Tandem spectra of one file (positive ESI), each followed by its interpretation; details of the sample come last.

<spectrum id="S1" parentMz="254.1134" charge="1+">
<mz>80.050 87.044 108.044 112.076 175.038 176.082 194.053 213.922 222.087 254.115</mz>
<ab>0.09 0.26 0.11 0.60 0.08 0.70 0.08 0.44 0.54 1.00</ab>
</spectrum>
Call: Neutral losses: CH4O to 222.087. Low-mass fragments fit 112.076 C6H10NO+, 108.044 C6H6NO+, 87.044 C4H7O2+, 80.050 C5H6N+. Candidate ion formulas, none certain: C11H16N3O4+ (60% of fragment height). RT = 44 s

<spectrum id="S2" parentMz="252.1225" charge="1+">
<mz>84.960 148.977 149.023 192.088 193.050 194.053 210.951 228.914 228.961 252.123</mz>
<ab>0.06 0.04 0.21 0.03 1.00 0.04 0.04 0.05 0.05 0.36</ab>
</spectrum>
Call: C13H18NO4+; most likely C13H18NO4 as [M]+. No structure assigned. Estimated probability 0.85. RT = 45 s.
Peak formulas, by exact mass: 149.023 = C8H5O3+ loss of C5H13NO | 193.050 = C10H9O4+ loss of C3H9N | 252.123 = precursor
Chance of each structure for C13H18NO4 [M]+: 0.46 2-(2-carboxybenzoyl)oxyethyl-trimethylazanium, C[N+](C)(C)CCOC(=O)c1ccccc1C(=O)O | 0.06 C[N+](C)(C)CCOC(=O)c1ccc(C(=O)O)cc1 (in silico) | 0.48 not listed

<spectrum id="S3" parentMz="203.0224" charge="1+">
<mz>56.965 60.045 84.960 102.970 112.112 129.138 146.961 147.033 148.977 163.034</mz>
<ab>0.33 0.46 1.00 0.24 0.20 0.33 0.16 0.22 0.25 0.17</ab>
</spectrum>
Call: Likely calcium adduct ion: CaC7H10NO2Na+. Estimated probability 0.60. RT = 46 s
